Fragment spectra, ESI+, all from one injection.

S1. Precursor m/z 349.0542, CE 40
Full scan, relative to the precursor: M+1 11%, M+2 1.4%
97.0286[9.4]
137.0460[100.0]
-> Peaks explained: 137.0460 C5H5N4O+, 97.0286 C5H5O2+. Likely Inosine-5'-monophosphate, O=c1nc[nH]c2c1ncn2C1OC(COP(=O)(O)O)C(O)C1O (C10H13N4O8P, [M+H]+). (p = 0.88). tR 1.6 min.
Chance of each structure for C10H13N4O8P [M+H]+: Inosine-5'-monophosphate, O=c1nc[nH]c2c1ncn2C1OC(COP(=O)(O)O)C(O)C1O 0.88; none of these 0.12

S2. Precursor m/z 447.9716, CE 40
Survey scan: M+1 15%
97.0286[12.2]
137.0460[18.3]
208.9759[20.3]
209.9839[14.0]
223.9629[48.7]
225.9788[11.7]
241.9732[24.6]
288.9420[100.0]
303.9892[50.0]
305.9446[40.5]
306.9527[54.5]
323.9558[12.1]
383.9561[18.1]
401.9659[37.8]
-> Likely inorganic or metal-containing ion. (p = 0.80). tR 1.6 min.

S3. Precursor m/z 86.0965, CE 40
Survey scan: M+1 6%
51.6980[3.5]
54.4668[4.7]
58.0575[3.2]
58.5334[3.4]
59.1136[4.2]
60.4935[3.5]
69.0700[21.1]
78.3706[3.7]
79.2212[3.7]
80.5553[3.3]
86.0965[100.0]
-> The ion is C5H12N+. Possibly formed in the source. tR 1.7 min.

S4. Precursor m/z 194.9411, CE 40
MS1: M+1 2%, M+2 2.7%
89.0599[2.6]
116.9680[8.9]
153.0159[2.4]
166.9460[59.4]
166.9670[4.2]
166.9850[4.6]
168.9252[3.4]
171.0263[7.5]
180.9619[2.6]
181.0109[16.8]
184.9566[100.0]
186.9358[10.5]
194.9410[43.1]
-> Likely inorganic or metal-containing ion. (p = 0.80). tR 1.8 min.

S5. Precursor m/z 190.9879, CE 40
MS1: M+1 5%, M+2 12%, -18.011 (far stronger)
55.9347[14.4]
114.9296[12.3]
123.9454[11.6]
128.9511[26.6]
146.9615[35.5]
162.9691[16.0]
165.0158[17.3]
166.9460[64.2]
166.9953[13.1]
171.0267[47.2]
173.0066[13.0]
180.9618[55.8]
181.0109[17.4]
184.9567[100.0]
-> Likely inorganic or metal-containing ion. (p = 0.80). tR 1.8 min.

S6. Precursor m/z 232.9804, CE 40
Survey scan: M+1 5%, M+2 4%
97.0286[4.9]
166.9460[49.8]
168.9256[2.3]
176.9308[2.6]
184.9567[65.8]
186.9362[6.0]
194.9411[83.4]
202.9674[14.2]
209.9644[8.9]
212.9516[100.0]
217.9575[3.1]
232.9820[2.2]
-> Likely inorganic or metal-containing ion. (p = 0.80). tR 1.8 min.

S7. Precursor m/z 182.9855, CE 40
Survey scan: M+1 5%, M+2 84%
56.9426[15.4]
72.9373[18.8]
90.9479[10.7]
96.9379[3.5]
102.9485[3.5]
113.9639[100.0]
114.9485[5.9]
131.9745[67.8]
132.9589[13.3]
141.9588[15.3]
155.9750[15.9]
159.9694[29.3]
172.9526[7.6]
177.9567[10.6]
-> Likely inorganic or metal-containing ion. (p = 0.80). tR 1.9 min.

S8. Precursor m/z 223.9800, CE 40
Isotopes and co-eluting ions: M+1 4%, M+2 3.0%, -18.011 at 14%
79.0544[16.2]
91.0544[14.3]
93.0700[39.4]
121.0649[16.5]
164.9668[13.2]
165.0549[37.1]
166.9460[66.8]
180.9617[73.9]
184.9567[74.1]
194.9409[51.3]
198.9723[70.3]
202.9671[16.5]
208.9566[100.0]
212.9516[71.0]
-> Likely inorganic or metal-containing ion. (p = 0.80). tR 1.9 min.

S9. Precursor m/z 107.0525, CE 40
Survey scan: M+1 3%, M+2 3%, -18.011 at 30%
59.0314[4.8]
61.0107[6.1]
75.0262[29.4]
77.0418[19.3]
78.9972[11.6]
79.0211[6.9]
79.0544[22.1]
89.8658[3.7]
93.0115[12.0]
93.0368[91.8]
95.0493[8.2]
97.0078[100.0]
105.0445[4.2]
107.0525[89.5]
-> Best ion formula, uncertain: C4H11OS+. The call may need more than this one scan. tR 1.9 min.

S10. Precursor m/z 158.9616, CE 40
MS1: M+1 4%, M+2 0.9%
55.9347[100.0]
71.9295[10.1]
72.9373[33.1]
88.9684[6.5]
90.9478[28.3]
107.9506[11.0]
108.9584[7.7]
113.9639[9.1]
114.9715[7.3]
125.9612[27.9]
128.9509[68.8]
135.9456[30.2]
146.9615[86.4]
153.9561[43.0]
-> Likely inorganic or metal-containing ion. (p = 0.80). tR 2.0 min.

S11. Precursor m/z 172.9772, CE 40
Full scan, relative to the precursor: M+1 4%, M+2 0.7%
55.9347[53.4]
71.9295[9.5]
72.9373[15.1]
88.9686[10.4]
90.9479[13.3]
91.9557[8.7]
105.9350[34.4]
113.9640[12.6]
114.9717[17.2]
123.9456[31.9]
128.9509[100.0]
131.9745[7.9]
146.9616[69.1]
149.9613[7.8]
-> Likely inorganic or metal-containing ion. (p = 0.80). tR 2.1 min.

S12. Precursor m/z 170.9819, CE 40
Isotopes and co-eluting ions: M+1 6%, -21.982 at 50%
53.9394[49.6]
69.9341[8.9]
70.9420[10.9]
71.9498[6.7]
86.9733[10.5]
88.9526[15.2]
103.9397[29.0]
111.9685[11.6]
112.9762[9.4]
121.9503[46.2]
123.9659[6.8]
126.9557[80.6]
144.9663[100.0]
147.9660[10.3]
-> Likely inorganic or metal-containing ion. (p = 0.80). tR 2.1 min.

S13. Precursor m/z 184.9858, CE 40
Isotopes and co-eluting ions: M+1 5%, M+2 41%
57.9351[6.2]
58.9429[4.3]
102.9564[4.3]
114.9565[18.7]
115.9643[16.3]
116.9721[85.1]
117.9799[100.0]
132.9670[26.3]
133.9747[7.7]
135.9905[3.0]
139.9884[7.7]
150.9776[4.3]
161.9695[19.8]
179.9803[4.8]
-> Likely inorganic or metal-containing ion. (p = 0.80). tR 2.2 min.

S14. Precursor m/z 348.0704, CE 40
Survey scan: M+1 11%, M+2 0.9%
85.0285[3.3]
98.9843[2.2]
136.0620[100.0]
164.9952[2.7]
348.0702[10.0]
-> [M+H]+ of C10H14N5O7P; best candidate, uncertain: adenosine 5'-monophosphate, Nc1ncnc2c1ncn2C1OC(COP(=O)(O)O)C(O)C1O. Likely class: Purine nucleotides. (p = 0.54). tR 2.2 min.
Chance of each structure for C10H14N5O7P [M+H]+: adenosine 5'-monophosphate, Nc1ncnc2c1ncn2C1OC(COP(=O)(O)O)C(O)C1O 0.54; 2'-Adenylic acid, Nc1ncnc2c1ncn2C1OC(CO)C(O)C1OP(=O)(O)O 0.05; 3'-AMP, Nc1ncnc2c1ncn2C1OC(CO)C(OP(=O)(O)O)C1O 0.04; 7-(5-O-phosphono-ribofuranosyl)-7H-purin-2-amine, N=c1nc2ncn(C3OC(COP(=O)(O)O)C(O)C3O)c2c[nH]1 0.03; none of these 0.34

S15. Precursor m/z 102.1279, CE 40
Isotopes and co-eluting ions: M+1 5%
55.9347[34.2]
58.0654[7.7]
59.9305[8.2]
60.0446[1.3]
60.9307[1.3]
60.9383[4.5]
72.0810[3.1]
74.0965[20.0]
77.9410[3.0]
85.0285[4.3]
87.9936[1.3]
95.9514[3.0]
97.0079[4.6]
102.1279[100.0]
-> Fragments: 74.0965 C4H12N+, 58.0654 C3H8N+. Best ion formula, uncertain: C6H16N+. tR 2.3 min.

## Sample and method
Source: Mus musculus
Acquired on: Thermo Q Exactive HF hybrid Orbitrap
Method: positive mode, BEH C18
Time: 2 days
Treatment: room temperature control 23 C
Genotype: wild type
Material: brown adipose tissue
Study: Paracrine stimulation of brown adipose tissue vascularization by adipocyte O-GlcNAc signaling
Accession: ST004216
